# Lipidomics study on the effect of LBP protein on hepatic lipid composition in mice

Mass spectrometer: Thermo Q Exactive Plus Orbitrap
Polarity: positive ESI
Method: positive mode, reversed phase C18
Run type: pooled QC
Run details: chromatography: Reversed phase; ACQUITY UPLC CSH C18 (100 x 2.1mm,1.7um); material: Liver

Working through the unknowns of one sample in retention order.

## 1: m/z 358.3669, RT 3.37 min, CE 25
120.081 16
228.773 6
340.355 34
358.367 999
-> Ion formula C22H48NO2+; adduct and structure open. A better scan would help confirm this.

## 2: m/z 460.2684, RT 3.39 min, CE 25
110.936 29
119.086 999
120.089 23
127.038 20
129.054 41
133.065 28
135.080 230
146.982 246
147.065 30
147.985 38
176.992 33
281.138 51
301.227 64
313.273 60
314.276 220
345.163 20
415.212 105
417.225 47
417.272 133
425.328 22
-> Losses from the precursor: C2H7N to 415.212. Low-mass fragments fit 119.086 C9H11+.

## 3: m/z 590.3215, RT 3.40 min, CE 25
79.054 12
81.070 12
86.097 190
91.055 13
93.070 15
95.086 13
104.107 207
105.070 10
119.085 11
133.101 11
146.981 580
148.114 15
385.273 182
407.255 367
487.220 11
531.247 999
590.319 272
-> Tentatively the lipid LPC 22:6 (C30H50NO7P, [M+Na]+).
Peak assignments: 86.097 = C5H12N+; 104.107 = C5H14NO+; 146.981 = C2H5NaO4P+; 531.247 = C27H41NaO7P+ loss of C3H9N; 590.319 = precursor

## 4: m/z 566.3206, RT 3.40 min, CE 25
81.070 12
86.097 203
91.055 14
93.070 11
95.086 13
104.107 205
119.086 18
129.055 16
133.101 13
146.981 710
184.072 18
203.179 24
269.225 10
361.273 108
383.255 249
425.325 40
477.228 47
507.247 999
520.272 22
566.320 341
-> Likely formula C28H50NO7P ([M+Na]+, ion C28H50NNaO7P+).
Peak assignments: 86.097 = C5H12N+; 104.107 = C5H14NO+; 146.981 = C2H5NaO4P+; 361.273 = C21H38NaO3+; 507.247 = C25H41NaO7P+ loss of C3H9N; 566.320 = precursor

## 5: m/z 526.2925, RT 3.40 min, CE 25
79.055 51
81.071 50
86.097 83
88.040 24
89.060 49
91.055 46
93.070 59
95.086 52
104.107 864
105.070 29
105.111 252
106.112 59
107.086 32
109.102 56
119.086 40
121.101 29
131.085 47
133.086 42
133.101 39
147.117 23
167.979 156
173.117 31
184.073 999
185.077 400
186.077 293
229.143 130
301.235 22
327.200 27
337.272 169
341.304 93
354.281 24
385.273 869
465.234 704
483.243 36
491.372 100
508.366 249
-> Low-mass fragments fit 109.102 C8H13+, 104.107 C5H14NO+, 95.086 C7H11+, 93.070 C7H9+, 86.097 C5H12N+, 81.071 C6H9+, 79.055 C6H7+. The spectrum may be mixed.

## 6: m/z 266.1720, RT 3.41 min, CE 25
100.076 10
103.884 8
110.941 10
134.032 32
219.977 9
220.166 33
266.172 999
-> Best ion formula, uncertain: C13H25NNaO3+. A better scan would help confirm this.

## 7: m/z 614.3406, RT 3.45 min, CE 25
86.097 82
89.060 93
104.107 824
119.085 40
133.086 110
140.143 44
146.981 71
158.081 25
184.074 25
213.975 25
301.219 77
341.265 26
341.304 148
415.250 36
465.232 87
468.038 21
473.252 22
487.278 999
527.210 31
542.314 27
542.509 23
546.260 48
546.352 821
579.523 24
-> Low-mass fragments fit 104.107 C5H14NO+, 89.060 C4H9O2+, 86.097 C5H12N+.

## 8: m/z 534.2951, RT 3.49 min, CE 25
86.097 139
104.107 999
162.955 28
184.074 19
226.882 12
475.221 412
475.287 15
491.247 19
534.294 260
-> Probably LPC 16:0, C24H50NO7P, as [M+K]+.
Peak assignments: 86.097 = C5H12N+; 104.107 = C5H14NO+; 475.221 = C21H41KO7P+ loss of C3H9N; 534.294 = precursor

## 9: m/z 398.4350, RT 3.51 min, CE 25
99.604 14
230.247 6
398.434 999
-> Ion formula C26H56NO+; adduct and structure open. A better scan would help confirm this.

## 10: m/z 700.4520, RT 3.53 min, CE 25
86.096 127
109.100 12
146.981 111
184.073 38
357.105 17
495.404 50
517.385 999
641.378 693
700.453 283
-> Probably PC 27:1;O, C35H68NO9P, as [M+Na]+.
Peak assignments: 146.981 = C2H5NaO4P+; 517.385 = C30H54NaO5+; 641.378 = C32H59NaO9P+ loss of C3H9N; 700.453 = precursor

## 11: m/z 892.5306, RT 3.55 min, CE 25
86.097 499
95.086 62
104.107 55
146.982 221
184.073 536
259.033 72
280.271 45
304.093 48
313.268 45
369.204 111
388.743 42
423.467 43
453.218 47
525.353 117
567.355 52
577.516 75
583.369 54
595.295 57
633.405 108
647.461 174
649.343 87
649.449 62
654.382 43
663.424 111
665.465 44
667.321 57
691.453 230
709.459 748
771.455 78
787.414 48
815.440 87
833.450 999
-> Best ion formula, uncertain: C46H80NNaO12P+. This ion alone may not settle the call.
Peak assignments: 86.097 = C5H12N+; 95.086 = C7H11+; 104.107 = C5H14NO+; 146.982 = C2H5NaO4P+; 304.093 = C10H20NNaO6P+; 567.355 = C31H51O9+; 577.516 = C35H70NaO4+; 665.465 = C38H65O9+; 667.321 = C32H53NaO11P+

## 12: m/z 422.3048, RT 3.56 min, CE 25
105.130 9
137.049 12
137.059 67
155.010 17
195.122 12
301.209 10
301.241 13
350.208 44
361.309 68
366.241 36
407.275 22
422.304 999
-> Likely formula C28H39NO2 ([M+H]+, ion C28H40NO2+).

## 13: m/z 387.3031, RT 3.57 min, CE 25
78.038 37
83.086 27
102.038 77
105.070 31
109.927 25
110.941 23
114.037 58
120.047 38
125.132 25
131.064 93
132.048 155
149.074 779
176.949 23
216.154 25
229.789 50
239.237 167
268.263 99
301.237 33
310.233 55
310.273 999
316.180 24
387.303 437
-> Likely formula C21H42N2O2S ([M+H]+, ion C21H43N2O2S+). A better scan would help confirm this.
Peak assignments: 102.038 = C4H8NS+; 114.037 = C5H8NS+; 131.064 = C5H11N2S+; 132.048 = C5H10NOS+; 149.074 = C5H13N2OS+; 239.237 = C16H31O+; 387.303 = precursor
Chance of each structure for C21H42N2O2S [M+H]+: CCCCCCCCCCCCCCCC(=O)NCCC(=O)NCCS (in silico) (0.12); not listed (0.88)

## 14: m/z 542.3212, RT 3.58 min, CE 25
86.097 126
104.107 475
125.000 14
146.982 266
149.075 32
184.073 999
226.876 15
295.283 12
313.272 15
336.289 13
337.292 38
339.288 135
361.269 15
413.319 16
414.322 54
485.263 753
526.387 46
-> Probably LPC 20:5, C28H48NO7P, as [M+H]+. A better scan would help confirm this.
Peak assignments: 86.097 = C5H12N+; 104.107 = C5H14NO+; 184.073 = C5H15NO4P+

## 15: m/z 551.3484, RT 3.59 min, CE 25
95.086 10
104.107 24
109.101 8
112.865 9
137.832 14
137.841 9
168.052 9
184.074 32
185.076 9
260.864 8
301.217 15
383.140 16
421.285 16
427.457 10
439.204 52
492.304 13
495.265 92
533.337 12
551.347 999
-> Low-mass fragments fit 109.101 C8H13+, 104.107 C5H14NO+, 95.086 C7H11+.

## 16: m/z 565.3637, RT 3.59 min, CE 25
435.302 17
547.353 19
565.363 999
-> Ion formula C29H54N2NaO5S+; adduct and structure open. This ion alone may not settle the call.
